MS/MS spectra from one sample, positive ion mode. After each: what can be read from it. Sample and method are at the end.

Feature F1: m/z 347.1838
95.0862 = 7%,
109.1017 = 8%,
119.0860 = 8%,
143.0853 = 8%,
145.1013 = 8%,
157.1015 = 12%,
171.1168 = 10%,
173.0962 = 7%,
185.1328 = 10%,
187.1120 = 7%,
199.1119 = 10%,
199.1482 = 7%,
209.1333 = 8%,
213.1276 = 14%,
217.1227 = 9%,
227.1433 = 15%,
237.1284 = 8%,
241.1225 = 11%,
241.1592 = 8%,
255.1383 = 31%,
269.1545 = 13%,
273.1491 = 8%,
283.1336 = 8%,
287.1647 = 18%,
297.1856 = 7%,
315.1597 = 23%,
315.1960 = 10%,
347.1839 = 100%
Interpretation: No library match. Formula: undetermined. Mass differences fit CH4O to 315.1597, C2H4O2 to 287.1647, C6H10O5 to 185.1328. Small ions: 157.1015 C12H13+, 145.1013 C11H13+, 119.0860 C9H11+, 109.1017 C8H13+, 95.0862 C7H11+. Observed at 10.1 min.

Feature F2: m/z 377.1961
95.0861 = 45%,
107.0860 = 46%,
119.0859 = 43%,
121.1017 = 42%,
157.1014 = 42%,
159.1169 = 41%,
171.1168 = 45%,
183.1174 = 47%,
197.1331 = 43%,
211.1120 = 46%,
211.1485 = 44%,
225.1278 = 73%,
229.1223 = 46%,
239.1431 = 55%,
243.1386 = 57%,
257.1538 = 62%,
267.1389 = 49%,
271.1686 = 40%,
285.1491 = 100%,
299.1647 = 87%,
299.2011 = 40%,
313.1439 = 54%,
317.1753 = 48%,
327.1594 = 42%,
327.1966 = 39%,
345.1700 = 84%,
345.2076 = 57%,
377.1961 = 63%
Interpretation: Ion C21H29O6+, likely [M+H]+ of C21H28O6; structure open. Likely class: Prenol lipids. Estimated probability 0.85. Observed at 10.1 min.
Assigned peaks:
- 95.0861 C7H11+
- 107.0860 C8H11+
- 119.0859 C9H11+
- 121.1017 C9H13+
- 157.1014 C12H13+
- 159.1169 C12H15+
- 171.1168 C13H15+
- 183.1174 C14H15+
- 197.1331 C15H17+
- 211.1120 C15H15O+
- 211.1485 C16H19+
- 225.1278 C16H17O+
- 229.1223 C15H17O2+
- 239.1431 C17H19O+
- 243.1386 C16H19O2+
- 257.1538 C17H21O2+
- 267.1389 C18H19O2+
- 285.1491 C18H21O3+ (loss of C3H8O3)
- 299.1647 C19H23O3+ (loss of C2H6O3)
- 299.2011 C20H27O2+ (loss of CH2O4)
- 313.1439 C19H21O4+ (loss of C2H8O2)
- 317.1753 C19H25O4+ (loss of C2H4O2)
- 327.1594 C20H23O4+ (loss of CH6O2)
- 345.1700 C20H25O5+ (loss of CH4O)
- 377.1961 C21H29O6+ precursor

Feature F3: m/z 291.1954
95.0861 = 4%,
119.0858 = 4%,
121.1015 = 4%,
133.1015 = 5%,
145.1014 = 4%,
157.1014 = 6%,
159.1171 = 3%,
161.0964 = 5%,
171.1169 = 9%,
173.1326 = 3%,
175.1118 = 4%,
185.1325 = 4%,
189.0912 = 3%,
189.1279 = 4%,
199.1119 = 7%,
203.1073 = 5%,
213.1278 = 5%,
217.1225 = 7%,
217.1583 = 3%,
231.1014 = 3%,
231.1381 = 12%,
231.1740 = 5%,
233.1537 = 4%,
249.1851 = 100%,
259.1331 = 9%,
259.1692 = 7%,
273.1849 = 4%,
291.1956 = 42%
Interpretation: Ion formula C18H27O3+; adduct and structure open. This scan alone may not settle the call. Estimated probability 0.98. Observed at 10.1 min.
Assigned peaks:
- 119.0858 C9H11+
- 133.1015 C10H13+
- 157.1014 C12H13+
- 161.0964 C11H13O+
- 171.1169 C13H15+
- 203.1073 C13H15O2+ (loss of C5H12O)
- 213.1278 C15H17O+ (loss of C3H10O2)
- 217.1225 C14H17O2+ (loss of C4H10O)
- 231.1381 C15H19O2+ (loss of C3H8O)
- 249.1851 C16H25O2+ (loss of C2H2O)
- 273.1849 C18H25O2+ (loss of H2O)
- 291.1956 C18H27O3+ precursor

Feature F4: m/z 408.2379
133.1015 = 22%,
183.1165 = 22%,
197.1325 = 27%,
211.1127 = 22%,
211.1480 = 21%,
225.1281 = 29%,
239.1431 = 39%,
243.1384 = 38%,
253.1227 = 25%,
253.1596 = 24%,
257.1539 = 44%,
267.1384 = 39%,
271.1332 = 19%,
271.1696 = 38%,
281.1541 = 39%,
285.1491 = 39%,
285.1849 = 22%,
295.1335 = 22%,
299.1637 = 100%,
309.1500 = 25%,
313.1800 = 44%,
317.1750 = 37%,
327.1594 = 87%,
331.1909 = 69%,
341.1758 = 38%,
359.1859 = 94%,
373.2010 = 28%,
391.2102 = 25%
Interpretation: Ion C22H34NO6+, likely [M+NH4]+ of C22H30O6; structure open. Estimated probability 1.00. Observed at 10.2 min.
Assigned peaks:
- 133.1015 C10H13+
- 197.1325 C15H17+
- 211.1127 C15H15O+
- 211.1480 C16H19+
- 243.1384 C16H19O2+
- 257.1539 C17H21O2+
- 271.1696 C18H23O2+
- 281.1541 C19H21O2+
- 285.1849 C19H25O2+
- 295.1335 C19H19O3+
- 309.1500 C20H21O3+ (loss of C2H13NO3)
- 313.1800 C20H25O3+ (loss of C2H9NO3)
- 317.1750 C19H25O4+ (loss of C3H9NO2)
- 327.1594 C20H23O4+ (loss of C2H11NO2)
- 331.1909 C20H27O4+ (loss of C2H7NO2)
- 341.1758 C21H25O4+ (loss of CH9NO2)
- 359.1859 C21H27O5+ (loss of CH7NO)
- 373.2010 C22H29O5+ (loss of H2O + NH3)
Candidates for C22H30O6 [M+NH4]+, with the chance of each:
- COC(=O)C(=CC1=C(C(=O)OC)C23CCCC(C)(C)C2CC1OC3=O)C(C)C, p=0.10
- none of these, p=0.90

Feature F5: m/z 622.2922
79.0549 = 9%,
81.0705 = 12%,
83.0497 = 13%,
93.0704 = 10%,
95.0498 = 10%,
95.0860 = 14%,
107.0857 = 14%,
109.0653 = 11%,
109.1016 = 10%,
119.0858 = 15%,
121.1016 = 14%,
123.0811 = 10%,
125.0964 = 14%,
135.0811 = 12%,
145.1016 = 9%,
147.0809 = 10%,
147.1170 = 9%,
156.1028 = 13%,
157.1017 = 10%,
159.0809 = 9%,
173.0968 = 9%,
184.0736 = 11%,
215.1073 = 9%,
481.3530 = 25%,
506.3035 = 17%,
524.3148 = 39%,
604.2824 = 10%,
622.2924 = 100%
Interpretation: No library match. Formula: undetermined. Mass differences fit H2O to 604.2824. Small ions: 157.1017 C12H13+, 156.1028 C8H14NO2+, 147.1170 C11H15+, 145.1016 C11H13+, 135.0811 C9H11O+, 125.0964 C8H13O+, 123.0811 C8H11O+, 121.1016 C9H13+, 119.0858 C9H11+, 109.1016 C8H13+, 109.0653 C7H9O+, 107.0857 C8H11+, 95.0860 C7H11+, 95.0498 C6H7O+, 93.0704 C7H9+, 83.0497 C5H7O+, 81.0705 C6H9+, 79.0549 C6H7+. Observed at 10.2 min.

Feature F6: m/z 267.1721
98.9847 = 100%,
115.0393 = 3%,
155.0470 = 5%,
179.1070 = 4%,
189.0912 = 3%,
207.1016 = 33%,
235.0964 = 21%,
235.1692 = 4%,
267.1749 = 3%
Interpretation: Tentatively Tributyl phosphate, CCCCOP(=O)(OCCCC)OCCCC (C12H27O4P, [M+H]+). Estimated probability 0.63. Observed at 10.2 min.
Assigned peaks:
- 98.9847 H4O4P+
- 155.0470 C4H12O4P+
- 267.1749 C12H28O4P+ precursor
Candidates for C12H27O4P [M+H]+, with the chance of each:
- Tributyl phosphate, CCCCOP(=O)(OCCCC)OCCCC, p=0.63
- Triisobutyl phosphate, CC(C)COP(=O)(OCC(C)C)OCC(C)C, p=0.08
- none of these, p=0.29

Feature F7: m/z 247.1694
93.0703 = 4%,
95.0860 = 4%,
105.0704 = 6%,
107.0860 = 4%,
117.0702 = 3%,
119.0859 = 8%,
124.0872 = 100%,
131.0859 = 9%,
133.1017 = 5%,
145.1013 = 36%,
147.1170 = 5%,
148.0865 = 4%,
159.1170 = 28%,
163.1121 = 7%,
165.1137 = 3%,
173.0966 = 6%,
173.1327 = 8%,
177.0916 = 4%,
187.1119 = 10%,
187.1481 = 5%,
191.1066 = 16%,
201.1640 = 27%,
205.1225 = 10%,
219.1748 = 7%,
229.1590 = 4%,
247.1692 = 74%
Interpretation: Ion formula C16H23O2+; adduct and structure open. Estimated probability 1.00. Observed at 10.3 min.
Assigned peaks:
- 93.0703 C7H9+
- 105.0704 C8H9+
- 119.0859 C9H11+
- 131.0859 C10H11+
- 133.1017 C10H13+
- 145.1013 C11H13+
- 147.1170 C11H15+
- 159.1170 C12H15+ (loss of C4H8O2)
- 163.1121 C11H15O+ (loss of C5H8O)
- 173.0966 C12H13O+ (loss of C4H10O)
- 173.1327 C13H17+ (loss of C3H6O2)
- 177.0916 C11H13O2+ (loss of C5H10)
- 187.1119 C13H15O+ (loss of C3H8O)
- 187.1481 C14H19+ (loss of C2H4O2)
- 191.1066 C12H15O2+ (loss of C4H8)
- 201.1640 C15H21+ (loss of CH2O2)
- 205.1225 C13H17O2+ (loss of C3H6)
- 219.1748 C15H23O+ (loss of CO)
- 229.1590 C16H21O+ (loss of H2O)
- 247.1692 C16H23O2+ precursor

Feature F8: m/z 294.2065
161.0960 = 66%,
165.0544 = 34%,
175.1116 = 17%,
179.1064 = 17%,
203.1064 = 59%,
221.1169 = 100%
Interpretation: Ion formula C17H28NO3+; adduct and structure open. This scan alone may not settle the call. Observed at 10.3 min.

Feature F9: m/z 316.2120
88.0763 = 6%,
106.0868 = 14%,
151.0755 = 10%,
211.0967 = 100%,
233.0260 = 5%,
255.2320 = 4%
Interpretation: Ion C16H30NO5+, likely [M+NH4]+ of C16H26O5; structure open. Some main peaks are unassigned, so the spectrum may be mixed. Observed at 10.3 min.

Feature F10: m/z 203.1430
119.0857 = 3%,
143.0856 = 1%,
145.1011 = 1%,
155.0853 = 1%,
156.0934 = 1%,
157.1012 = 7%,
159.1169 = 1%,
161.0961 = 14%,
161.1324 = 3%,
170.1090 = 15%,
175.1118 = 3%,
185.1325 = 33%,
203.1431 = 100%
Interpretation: Ion C14H19O+, likely [M+H]+ of C14H18O; structure open. Estimated probability 0.72. Observed at 10.4 min.
Assigned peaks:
- 119.0857 C9H11+ (loss of C5H8O)
- 143.0856 C11H11+ (loss of C3H8O)
- 157.1012 C12H13+ (loss of C2H6O)
- 161.0961 C11H13O+ (loss of C3H6)
- 161.1324 C12H17+ (loss of C2H2O)
- 170.1090 C13H14+•
- 175.1118 C12H15O+ (loss of C2H4)
- 185.1325 C14H17+ (loss of H2O)
- 203.1431 C14H19O+ precursor

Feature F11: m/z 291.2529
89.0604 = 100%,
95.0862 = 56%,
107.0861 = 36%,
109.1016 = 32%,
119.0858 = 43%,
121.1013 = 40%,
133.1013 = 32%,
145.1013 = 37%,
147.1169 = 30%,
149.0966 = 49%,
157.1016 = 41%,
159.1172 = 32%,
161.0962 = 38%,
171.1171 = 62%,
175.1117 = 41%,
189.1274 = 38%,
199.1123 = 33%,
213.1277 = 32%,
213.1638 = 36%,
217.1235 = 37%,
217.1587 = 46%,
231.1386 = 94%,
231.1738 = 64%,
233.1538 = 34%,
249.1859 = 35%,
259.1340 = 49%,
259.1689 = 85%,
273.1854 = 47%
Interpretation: [M+H]+ of C16H34O4; a weak lead is 2-[2-(2-decoxyethoxy)ethoxy]ethanol, CCCCCCCCCCOCCOCCOCCO or something close to it. Some main peaks are unassigned, so the spectrum may be mixed. Observed at 10.4 min.

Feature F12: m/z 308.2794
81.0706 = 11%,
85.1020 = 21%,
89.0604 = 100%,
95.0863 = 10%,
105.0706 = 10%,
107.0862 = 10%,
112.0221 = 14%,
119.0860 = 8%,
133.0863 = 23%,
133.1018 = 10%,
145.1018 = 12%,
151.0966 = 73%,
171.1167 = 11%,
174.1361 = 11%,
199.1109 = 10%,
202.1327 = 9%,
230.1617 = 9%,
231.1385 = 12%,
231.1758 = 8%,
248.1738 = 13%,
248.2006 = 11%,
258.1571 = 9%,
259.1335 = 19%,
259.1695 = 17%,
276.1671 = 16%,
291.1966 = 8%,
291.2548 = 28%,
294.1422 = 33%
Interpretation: Ion C16H38NO4+, likely [M+NH4]+ of C16H34O4; structure open. Estimated probability 0.77. Observed at 10.4 min.
Assigned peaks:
- 81.0706 C6H9+
- 85.1020 C6H13+
- 95.0863 C7H11+
- 105.0706 C8H9+
- 107.0862 C8H11+
- 119.0860 C9H11+
- 133.1018 C10H13+
- 151.0966 C6H15O4+
- 291.2548 C16H35O4+ (loss of NH3)
Candidates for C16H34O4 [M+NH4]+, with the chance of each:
- 2-[2-(2-decoxyethoxy)ethoxy]ethanol, CCCCCCCCCCOCCOCCOCCO, p=0.38
- none of these, p=0.62

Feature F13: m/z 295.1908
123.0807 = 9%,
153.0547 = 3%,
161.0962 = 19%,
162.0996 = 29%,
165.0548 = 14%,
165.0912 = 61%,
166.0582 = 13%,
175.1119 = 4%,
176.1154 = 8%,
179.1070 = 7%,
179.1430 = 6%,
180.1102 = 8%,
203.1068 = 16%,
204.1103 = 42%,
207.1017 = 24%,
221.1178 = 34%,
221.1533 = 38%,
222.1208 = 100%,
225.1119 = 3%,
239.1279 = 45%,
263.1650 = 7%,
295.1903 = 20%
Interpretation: Ion C17H27O4+, likely [M+H]+ of C17H26O4; structure open. Observed at 10.4 min.

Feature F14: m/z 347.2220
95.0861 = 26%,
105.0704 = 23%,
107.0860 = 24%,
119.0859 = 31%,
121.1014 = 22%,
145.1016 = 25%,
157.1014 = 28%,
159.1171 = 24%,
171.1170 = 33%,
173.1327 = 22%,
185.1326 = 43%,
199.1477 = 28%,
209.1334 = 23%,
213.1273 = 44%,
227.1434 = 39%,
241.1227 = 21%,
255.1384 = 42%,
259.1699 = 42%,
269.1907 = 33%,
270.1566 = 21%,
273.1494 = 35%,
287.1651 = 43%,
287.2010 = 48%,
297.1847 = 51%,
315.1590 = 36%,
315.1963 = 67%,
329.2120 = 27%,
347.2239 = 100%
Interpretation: Ion C21H31O4+, likely [M+H]+ of C21H30O4; structure open. Estimated probability 0.71. Observed at 10.4 min.
Assigned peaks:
- 95.0861 C7H11+
- 105.0704 C8H9+
- 107.0860 C8H11+
- 119.0859 C9H11+
- 121.1014 C9H13+
- 145.1016 C11H13+
- 157.1014 C12H13+
- 159.1171 C12H15+
- 171.1170 C13H15+
- 173.1327 C13H17+
- 185.1326 C14H17+
- 213.1273 C15H17O+
- 227.1434 C16H19O+
- 259.1699 C17H23O2+ (loss of C4H8O2)
- 269.1907 C19H25O+ (loss of C2H6O3)
- 273.1494 C17H21O3+ (loss of C4H10O)
- 287.1651 C18H23O3+ (loss of C3H8O)
- 287.2010 C19H27O2+ (loss of C2H4O2)
- 315.1963 C20H27O3+ (loss of CH4O)
- 329.2120 C21H29O3+ (loss of H2O)
- 347.2239 C21H31O4+ precursor
Candidates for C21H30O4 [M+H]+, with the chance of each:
- COC(=O)C1=CC23CC(C)CCC2C2(C)CCC(C(C)C)C(=O)C12O3, p=0.19
- C=C(C)C1CCC2(C)C3CCC(C)CC34C=C(C(=O)OC)C2C1(O)O4, p=0.05
- none of these, p=0.76

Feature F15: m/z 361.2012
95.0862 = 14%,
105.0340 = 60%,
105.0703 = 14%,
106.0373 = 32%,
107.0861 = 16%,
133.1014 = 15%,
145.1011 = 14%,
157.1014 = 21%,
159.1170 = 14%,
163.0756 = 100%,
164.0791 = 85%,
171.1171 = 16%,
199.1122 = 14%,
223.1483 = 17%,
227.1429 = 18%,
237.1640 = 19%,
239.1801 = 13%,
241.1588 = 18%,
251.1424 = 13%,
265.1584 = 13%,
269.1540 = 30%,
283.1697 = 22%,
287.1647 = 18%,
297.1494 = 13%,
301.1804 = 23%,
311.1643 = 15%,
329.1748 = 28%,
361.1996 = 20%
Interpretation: Ion C21H29O5+, likely [M+H]+ of C21H28O5; structure open. Estimated probability 0.72. Observed at 10.4 min.
Assigned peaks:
- 95.0862 C7H11+
- 105.0340 C7H5O+
- 105.0703 C8H9+
- 107.0861 C8H11+
- 133.1014 C10H13+
- 145.1011 C11H13+
- 157.1014 C12H13+
- 159.1170 C12H15+
- 163.0756 C10H11O2+
- 171.1171 C13H15+
- 199.1122 C14H15O+
- 223.1483 C17H19+
- 237.1640 C18H21+
- 239.1801 C18H23+
- 241.1588 C17H21O+
- 269.1540 C18H21O2+ (loss of C3H8O3)
- 283.1697 C19H23O2+ (loss of C2H6O3)
- 287.1647 C18H23O3+ (loss of C3H6O2)
- 297.1494 C19H21O3+ (loss of C2H8O2)
- 301.1804 C19H25O3+ (loss of C2H4O2)
- 311.1643 C20H23O3+ (loss of CH6O2)
- 329.1748 C20H25O4+ (loss of CH4O)
- 361.1996 C21H29O5+ precursor

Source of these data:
Source given for the study: environmental samples
Instrument: Q Exactive
Preparation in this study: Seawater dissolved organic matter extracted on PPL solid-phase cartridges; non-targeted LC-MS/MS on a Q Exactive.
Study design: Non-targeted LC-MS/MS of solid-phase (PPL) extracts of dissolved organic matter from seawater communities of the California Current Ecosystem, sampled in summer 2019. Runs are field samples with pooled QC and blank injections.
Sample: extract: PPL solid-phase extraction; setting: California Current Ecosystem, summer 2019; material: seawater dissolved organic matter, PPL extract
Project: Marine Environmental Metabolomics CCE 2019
